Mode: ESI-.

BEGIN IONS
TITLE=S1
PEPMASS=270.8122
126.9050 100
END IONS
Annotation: Likely inorganic or metal-containing ion. Estimated probability 0.65. RT 10.4 min. CE 37.

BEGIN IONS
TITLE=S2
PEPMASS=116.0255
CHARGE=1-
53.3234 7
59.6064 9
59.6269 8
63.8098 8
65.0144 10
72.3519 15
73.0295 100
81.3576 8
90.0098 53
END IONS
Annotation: Ion formula probably C6H2N3-. Some main peaks are unassigned, so the spectrum may be mixed. The spectrum may be mixed. RT 10.5 min. CE 37.

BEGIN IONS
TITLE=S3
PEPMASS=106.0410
53.7933 2
61.4899 2
65.0145 15 C3HN2-
73.2736 2
76.2432 2
78.2690 2
79.0304 7 C4H3N2-
80.5788 2
85.5347 2
89.8236 2
106.0412 100 precursor
END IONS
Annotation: Ion C5H4N3-, likely [M-H]- of C5H5N3; structure open. Estimated probability 0.99. RT 10.5 min. CE 37.

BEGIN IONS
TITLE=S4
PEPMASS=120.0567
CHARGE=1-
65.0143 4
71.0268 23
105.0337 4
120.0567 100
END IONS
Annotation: Ion C6H6N3-, likely [M-H]- of C6H7N3; structure open. RT 10.6 min. CE 37.

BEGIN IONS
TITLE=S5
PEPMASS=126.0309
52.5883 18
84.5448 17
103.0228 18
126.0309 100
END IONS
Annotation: Ion formula probably C4H4N3O2-. Another ion of the same compound would help confirm this. The spectrum may be mixed. RT 10.6 min. CE 37.

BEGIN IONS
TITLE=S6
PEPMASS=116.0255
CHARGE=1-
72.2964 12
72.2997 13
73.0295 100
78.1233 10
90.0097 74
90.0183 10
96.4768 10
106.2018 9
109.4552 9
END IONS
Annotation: The ion is C6H2N3-. This scan alone may not settle the call. Some main peaks are unassigned, so the spectrum may be mixed. The spectrum may be mixed. RT 10.7 min. CE 37.

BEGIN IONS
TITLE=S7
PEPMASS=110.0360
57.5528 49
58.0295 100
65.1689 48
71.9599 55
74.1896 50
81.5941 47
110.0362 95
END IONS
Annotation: The ion is C4H4N3O-. Another ion of the same compound would help confirm this. Some main peaks are unassigned, so the spectrum may be mixed. RT 10.7 min. CE 37.

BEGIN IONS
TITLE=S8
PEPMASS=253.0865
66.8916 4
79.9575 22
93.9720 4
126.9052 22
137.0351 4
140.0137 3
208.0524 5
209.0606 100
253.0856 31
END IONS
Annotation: Tentative formulas, best first: C16H13O3-, score 0.75; C8H17N2O5S-, score 0.22. If right, neutral C16H14O3, [M-H]-. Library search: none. RT 10.7 min. CE 37.

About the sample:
Organism: Mus musculus
MS platform: Thermo Q Exactive Plus Orbitrap
Preparation in this study: Hepatocytes extracted on dry ice with 80:20 methanol:water, dried, reconstituted in acetonitrile:methanol:water; mixed mode HILICpak VT50 2D column, Q Exactive Plus, negative ESI, full MS 65-975 m/z.
Treatment: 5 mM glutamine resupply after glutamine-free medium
Time: 60 min after glutamine
Material: primary hepatocytes
Genotype: GLS2 knockout
Sample metadata: chromatography: Other; HILICpak VT50 2D column (150 mm x 2.0 mm, 5 µm particle size, Shodex, Japan)
Title: GLS2KO vs WT mouse hepatocytes
Accession: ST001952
